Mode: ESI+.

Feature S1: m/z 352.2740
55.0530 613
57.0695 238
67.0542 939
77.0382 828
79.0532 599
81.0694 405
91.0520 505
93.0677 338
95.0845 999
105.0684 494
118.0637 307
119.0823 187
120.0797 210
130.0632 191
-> Small ions: 67.0542 C5H7+, 57.0695 C4H9+, 55.0530 C4H7+. Ranked ion formulas (unconfirmed): C23H34N3+ (75% of fragment height). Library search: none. RT 2.7 min.

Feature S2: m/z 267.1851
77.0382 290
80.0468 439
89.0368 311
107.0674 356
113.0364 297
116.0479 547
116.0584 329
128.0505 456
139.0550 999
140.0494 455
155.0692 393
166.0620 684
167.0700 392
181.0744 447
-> Best ion formula, uncertain: C18H23N2+. Some main peaks are unassigned, so the spectrum may be mixed. RT 2.9 min.

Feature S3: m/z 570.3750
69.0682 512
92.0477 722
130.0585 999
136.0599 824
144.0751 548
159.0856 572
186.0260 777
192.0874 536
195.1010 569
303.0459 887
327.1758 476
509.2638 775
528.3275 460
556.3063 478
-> Precursor loses C3H6 to 528.3275. Small ions: 69.0682 C5H9+. No formula scored well. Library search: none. RT 3.0 min.

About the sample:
Species: Antarctic bacteria
Acquired on: Agilent QTOF
Preparation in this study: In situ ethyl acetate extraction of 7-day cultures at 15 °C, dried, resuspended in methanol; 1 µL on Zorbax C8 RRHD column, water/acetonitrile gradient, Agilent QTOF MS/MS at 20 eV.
This injection: medium: M2
Title: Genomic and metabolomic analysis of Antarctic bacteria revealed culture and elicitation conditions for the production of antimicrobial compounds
